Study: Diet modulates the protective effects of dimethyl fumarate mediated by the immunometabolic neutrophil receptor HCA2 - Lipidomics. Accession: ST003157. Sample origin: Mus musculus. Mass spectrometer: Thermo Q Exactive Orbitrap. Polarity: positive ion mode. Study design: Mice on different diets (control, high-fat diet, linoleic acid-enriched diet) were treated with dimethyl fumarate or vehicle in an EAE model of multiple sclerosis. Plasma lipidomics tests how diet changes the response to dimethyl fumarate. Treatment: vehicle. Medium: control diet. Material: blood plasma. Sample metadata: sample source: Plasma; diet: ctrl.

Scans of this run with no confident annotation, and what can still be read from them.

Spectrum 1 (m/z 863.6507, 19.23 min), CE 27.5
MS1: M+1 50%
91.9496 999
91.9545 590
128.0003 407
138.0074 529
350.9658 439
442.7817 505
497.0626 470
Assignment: Ion formula probably C53H92KO6+. Another ion of the same compound would help confirm this. Some main peaks are unassigned, so the spectrum may be mixed.

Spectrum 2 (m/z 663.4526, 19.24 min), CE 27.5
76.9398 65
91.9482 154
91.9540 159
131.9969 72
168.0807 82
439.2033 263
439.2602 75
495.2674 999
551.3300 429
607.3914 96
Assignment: Likely Tris(2,4-di-tert-butylphenyl)phosphate, CC(C)(C)c1ccc(OP(=O)(Oc2ccc(C(C)(C)C)cc2C(C)(C)C)Oc2ccc(C(C)(C)C)cc2C(C)(C)C)c(C(C)(C)C)c1 or a close isomer (C42H63O4P, [M+H]+). Likely class: Organic phosphoric acids and derivatives.
Peak assignments: m/z 607.3914 C38H56O4P+ (loss of C4H8); m/z 551.3300 C34H48O4P+ (loss of C8H16); m/z 495.2674 C30H40O4P+ (loss of C12H24); m/z 439.2033 C26H32O4P+
Candidates for C42H63O4P [M+H]+, with the chance of each: Tris(2,4-di-tert-butylphenyl)phosphate, CC(C)(C)c1ccc(OP(=O)(Oc2ccc(C(C)(C)C)cc2C(C)(C)C)Oc2ccc(C(C)(C)C)cc2C(C)(C)C)c(C(C)(C)C)c1, p=0.48; tris(3,5-ditert-butylphenyl) phosphate, CC(C)(C)c1cc(OP(=O)(Oc2cc(C(C)(C)C)cc(C(C)(C)C)c2)Oc2cc(C(C)(C)C)cc(C(C)(C)C)c2)cc(C(C)(C)C)c1, p=0.04; none of these, p=0.48

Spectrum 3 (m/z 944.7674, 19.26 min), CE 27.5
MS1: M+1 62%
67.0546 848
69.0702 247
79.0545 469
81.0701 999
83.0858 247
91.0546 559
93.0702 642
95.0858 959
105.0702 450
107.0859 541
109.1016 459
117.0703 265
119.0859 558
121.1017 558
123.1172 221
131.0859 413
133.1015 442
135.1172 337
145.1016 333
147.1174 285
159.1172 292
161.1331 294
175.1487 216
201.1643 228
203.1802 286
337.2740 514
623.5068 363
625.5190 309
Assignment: Ion formula probably C61H100NO6+.

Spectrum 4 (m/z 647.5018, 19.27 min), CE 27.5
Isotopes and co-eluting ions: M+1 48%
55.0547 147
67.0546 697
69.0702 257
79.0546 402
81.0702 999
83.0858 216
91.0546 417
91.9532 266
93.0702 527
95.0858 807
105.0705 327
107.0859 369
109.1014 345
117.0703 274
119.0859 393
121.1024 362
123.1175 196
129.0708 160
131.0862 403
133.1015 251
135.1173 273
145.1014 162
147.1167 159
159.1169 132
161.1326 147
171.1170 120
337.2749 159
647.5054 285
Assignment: Ion C43H67O4+, likely [M+H-H2O]+ of C43H68O5; structure open.
Peak assignments: m/z 647.5054 C43H67O4+ precursor; m/z 337.2749 C21H37O3+; m/z 171.1170 C13H15+; m/z 161.1326 C12H17+; m/z 159.1169 C12H15+; m/z 147.1167 C11H15+; m/z 145.1014 C11H13+; m/z 135.1173 C10H15+; m/z 133.1015 C10H13+; m/z 131.0862 C10H11+; m/z 129.0708 C10H9+; m/z 123.1175 C9H15+; m/z 121.1024 C9H13+; m/z 119.0859 C9H11+; m/z 117.0703 C9H9+; m/z 109.1014 C8H13+; m/z 107.0859 C8H11+; m/z 105.0705 C8H9+; m/z 95.0858 C7H11+; m/z 93.0702 C7H9+; m/z 91.0546 C7H7+; m/z 83.0858 C6H11+; m/z 81.0702 C6H9+; m/z 79.0546 C6H7+; m/z 69.0702 C5H9+; m/z 67.0546 C5H7+; m/z 55.0547 C4H7+

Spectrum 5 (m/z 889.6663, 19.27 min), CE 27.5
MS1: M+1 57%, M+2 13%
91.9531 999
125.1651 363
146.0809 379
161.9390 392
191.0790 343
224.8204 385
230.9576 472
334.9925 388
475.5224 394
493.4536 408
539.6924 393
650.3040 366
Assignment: Composition C55H94KO6+; not identified further. Another ion of the same compound would help confirm this. Some main peaks are unassigned, so the spectrum may be mixed.

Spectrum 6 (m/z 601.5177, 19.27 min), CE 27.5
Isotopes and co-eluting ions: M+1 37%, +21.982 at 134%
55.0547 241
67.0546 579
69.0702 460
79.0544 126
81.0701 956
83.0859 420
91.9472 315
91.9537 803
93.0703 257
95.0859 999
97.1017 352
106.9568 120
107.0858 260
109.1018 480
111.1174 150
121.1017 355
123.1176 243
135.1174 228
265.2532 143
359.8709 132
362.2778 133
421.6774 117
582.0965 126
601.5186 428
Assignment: Ion C39H69O4+, likely [M+H-H2O]+ of C39H70O5; structure open.
Peak assignments: m/z 601.5186 C39H69O4+ precursor; m/z 265.2532 C18H33O+; m/z 135.1174 C10H15+; m/z 123.1176 C9H15+; m/z 121.1017 C9H13+; m/z 111.1174 C8H15+; m/z 109.1018 C8H13+; m/z 107.0858 C8H11+; m/z 97.1017 C7H13+; m/z 95.0859 C7H11+; m/z 93.0703 C7H9+; m/z 83.0859 C6H11+; m/z 81.0701 C6H9+; m/z 79.0544 C6H7+; m/z 69.0702 C5H9+; m/z 67.0546 C5H7+; m/z 55.0547 C4H7+

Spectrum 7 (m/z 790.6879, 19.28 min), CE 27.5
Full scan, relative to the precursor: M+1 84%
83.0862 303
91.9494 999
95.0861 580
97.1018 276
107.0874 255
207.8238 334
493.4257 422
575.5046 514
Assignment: Ion formula probably C49H92NO6+. A better scan would help confirm this.
Peak assignments: m/z 575.5046 C37H67O4+; m/z 493.4257 C31H57O4+; m/z 97.1018 C7H13+; m/z 95.0861 C7H11+; m/z 83.0862 C6H11+

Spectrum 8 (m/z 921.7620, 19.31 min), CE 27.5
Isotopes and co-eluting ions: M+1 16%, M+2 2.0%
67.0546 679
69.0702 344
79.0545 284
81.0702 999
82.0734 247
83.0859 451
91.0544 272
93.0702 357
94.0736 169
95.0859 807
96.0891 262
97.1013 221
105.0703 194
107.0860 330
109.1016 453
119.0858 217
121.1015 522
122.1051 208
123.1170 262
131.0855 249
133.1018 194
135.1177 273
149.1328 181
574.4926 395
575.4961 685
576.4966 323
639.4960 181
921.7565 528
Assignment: Small ions: 149.1328 C11H17+, 135.1177 C10H15+, 133.1018 C10H13+, 123.1170 C9H15+, 121.1015 C9H13+, 119.0858 C9H11+, 109.1016 C8H13+, 107.0860 C8H11+, 105.0703 C8H9+, 97.1013 C7H13+, 95.0859 C7H11+, 93.0702 C7H9+, 91.0544 C7H7+, 83.0859 C6H11+, 81.0702 C6H9+, 79.0545 C6H7+, 69.0702 C5H9+, 67.0546 C5H7+.

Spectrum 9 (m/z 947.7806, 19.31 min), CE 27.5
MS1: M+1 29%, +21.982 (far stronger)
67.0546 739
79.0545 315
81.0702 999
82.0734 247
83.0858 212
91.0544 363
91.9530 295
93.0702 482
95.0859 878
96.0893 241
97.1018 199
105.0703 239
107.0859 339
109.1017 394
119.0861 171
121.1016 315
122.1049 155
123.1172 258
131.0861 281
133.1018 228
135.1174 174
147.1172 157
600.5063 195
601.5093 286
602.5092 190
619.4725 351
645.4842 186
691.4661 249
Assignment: Ion formula probably C60H103N2O6+. Another ion of the same compound would help confirm this.
Peak assignments: m/z 645.4842 C38H65N2O6+; m/z 601.5093 C41H65N2O+; m/z 147.1172 C11H15+; m/z 135.1174 C10H15+; m/z 133.1018 C10H13+; m/z 131.0861 C10H11+; m/z 123.1172 C9H15+; m/z 121.1016 C9H13+; m/z 119.0861 C9H11+; m/z 109.1017 C8H13+; m/z 107.0859 C8H11+; m/z 105.0703 C8H9+; m/z 97.1018 C7H13+; m/z 95.0859 C7H11+; m/z 93.0702 C7H9+; m/z 91.0544 C7H7+; m/z 83.0858 C6H11+; m/z 81.0702 C6H9+; m/z 79.0545 C6H7+; m/z 67.0546 C5H7+

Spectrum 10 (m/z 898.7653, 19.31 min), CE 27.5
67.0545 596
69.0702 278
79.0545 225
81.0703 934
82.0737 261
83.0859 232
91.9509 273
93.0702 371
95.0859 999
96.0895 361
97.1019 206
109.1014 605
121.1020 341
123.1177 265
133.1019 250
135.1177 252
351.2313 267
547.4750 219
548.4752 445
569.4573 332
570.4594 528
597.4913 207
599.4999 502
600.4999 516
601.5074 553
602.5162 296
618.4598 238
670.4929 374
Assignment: Small ions: 135.1177 C10H15+, 133.1019 C10H13+, 123.1177 C9H15+, 121.1020 C9H13+, 109.1014 C8H13+, 97.1019 C7H13+, 95.0859 C7H11+, 93.0702 C7H9+, 83.0859 C6H11+, 81.0703 C6H9+, 79.0545 C6H7+, 69.0702 C5H9+, 67.0545 C5H7+. The spectrum may be mixed.

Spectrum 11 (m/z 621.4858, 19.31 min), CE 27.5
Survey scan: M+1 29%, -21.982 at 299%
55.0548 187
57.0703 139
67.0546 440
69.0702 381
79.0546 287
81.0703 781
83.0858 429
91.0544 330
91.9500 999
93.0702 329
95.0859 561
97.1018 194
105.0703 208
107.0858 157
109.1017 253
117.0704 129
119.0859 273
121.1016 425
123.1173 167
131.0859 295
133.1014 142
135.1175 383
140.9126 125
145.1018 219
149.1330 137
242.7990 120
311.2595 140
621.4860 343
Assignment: Small ions: 149.1330 C11H17+, 145.1018 C11H13+, 135.1175 C10H15+, 133.1014 C10H13+, 131.0859 C10H11+, 123.1173 C9H15+, 121.1016 C9H13+, 119.0859 C9H11+, 117.0704 C9H9+, 109.1017 C8H13+, 107.0858 C8H11+, 105.0703 C8H9+, 97.1018 C7H13+, 95.0859 C7H11+, 93.0702 C7H9+, 91.0544 C7H7+, 83.0858 C6H11+, 81.0703 C6H9+, 79.0546 C6H7+, 69.0702 C5H9+, 67.0546 C5H7+, 57.0703 C4H9+, 55.0548 C4H7+.

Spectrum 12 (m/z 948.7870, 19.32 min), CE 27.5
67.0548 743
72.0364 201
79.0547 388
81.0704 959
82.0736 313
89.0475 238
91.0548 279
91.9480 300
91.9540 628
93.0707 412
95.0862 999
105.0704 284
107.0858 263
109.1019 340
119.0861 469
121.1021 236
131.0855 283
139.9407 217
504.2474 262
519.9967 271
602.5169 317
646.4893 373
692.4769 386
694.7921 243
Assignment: Ion formula probably C61H104NO6+. The selected precursor is its M+2 isotope peak. The spectrum may be mixed.

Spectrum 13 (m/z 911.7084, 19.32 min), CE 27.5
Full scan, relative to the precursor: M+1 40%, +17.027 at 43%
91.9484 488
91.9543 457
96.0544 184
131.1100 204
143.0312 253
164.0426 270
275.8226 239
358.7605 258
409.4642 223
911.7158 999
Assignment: Composition C58H96NaO6+; not identified further. Another ion of the same compound would help confirm this. Some main peaks are unassigned, so the spectrum may be mixed.

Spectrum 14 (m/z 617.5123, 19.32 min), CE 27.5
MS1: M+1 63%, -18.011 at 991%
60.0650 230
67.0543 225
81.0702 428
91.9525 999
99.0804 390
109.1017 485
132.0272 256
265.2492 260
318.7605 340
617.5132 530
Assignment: Small ions: 109.1017 C8H13+, 81.0702 C6H9+, 67.0543 C5H7+.

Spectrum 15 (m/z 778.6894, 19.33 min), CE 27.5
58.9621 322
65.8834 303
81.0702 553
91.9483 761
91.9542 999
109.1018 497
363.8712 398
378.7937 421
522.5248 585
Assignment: Ion formula probably C48H92NO6+. Some main peaks are unassigned, so the spectrum may be mixed.

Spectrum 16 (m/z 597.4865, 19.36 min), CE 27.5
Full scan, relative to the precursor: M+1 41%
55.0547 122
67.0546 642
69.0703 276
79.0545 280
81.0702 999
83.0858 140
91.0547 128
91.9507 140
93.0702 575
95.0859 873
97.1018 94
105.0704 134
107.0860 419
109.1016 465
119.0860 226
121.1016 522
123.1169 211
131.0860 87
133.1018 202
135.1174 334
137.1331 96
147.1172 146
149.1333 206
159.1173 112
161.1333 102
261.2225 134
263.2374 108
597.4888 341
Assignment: Ion formula probably C39H65O4+.
Peak assignments: m/z 597.4888 C39H65O4+ precursor; m/z 263.2374 C18H31O+; m/z 261.2225 C18H29O+; m/z 161.1333 C12H17+; m/z 159.1173 C12H15+; m/z 149.1333 C11H17+; m/z 147.1172 C11H15+; m/z 137.1331 C10H17+; m/z 135.1174 C10H15+; m/z 133.1018 C10H13+; m/z 131.0860 C10H11+; m/z 123.1169 C9H15+; m/z 121.1016 C9H13+; m/z 119.0860 C9H11+; m/z 109.1016 C8H13+; m/z 107.0860 C8H11+; m/z 105.0704 C8H9+; m/z 97.1018 C7H13+; m/z 95.0859 C7H11+; m/z 93.0702 C7H9+; m/z 91.0547 C7H7+; m/z 83.0858 C6H11+; m/z 81.0702 C6H9+; m/z 79.0545 C6H7+; m/z 69.0703 C5H9+; m/z 67.0546 C5H7+; m/z 55.0547 C4H7+

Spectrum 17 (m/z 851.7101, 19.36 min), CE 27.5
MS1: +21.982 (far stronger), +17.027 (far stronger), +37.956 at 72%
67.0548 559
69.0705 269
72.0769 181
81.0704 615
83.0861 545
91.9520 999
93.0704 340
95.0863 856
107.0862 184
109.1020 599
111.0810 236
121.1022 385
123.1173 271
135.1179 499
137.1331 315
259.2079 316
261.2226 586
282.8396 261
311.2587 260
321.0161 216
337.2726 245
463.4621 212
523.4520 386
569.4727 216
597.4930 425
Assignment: Ion formula probably C55H95O6+.
Peak assignments: m/z 597.4930 C39H65O4+; m/z 523.4520 C36H59O2+; m/z 337.2726 C21H37O3+; m/z 311.2587 C19H35O3+; m/z 261.2226 C18H29O+; m/z 259.2079 C18H27O+; m/z 137.1331 C10H17+; m/z 135.1179 C10H15+; m/z 123.1173 C9H15+; m/z 121.1022 C9H13+; m/z 111.0810 C7H11O+; m/z 109.1020 C8H13+; m/z 107.0862 C8H11+; m/z 95.0863 C7H11+; m/z 93.0704 C7H9+; m/z 83.0861 C6H11+; m/z 81.0704 C6H9+; m/z 69.0705 C5H9+; m/z 67.0548 C5H7+

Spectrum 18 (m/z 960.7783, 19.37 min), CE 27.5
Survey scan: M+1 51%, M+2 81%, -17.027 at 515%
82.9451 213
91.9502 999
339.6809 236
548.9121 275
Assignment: Ion formula probably C56H107NNaO9+. Another ion of the same compound would help confirm this. Some main peaks are unassigned, so the spectrum may be mixed.

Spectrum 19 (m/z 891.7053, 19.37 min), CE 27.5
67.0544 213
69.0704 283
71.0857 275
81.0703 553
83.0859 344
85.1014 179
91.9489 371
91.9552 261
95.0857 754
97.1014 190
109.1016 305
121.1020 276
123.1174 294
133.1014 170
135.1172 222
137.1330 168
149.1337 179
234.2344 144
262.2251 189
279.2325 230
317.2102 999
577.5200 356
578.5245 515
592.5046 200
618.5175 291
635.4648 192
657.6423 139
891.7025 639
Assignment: Ion formula probably C55H96NaO7+. The spectrum may be mixed.
Peak assignments: m/z 891.7025 C55H96NaO7+ precursor; m/z 657.6423 C41H85O5+; m/z 635.4648 C39H64NaO5+; m/z 149.1337 C11H17+; m/z 137.1330 C10H17+; m/z 135.1172 C10H15+; m/z 133.1014 C10H13+; m/z 123.1174 C9H15+; m/z 121.1020 C9H13+; m/z 109.1016 C8H13+; m/z 97.1014 C7H13+; m/z 95.0857 C7H11+; m/z 85.1014 C6H13+; m/z 83.0859 C6H11+; m/z 81.0703 C6H9+; m/z 71.0857 C5H11+; m/z 69.0704 C5H9+; m/z 67.0544 C5H7+
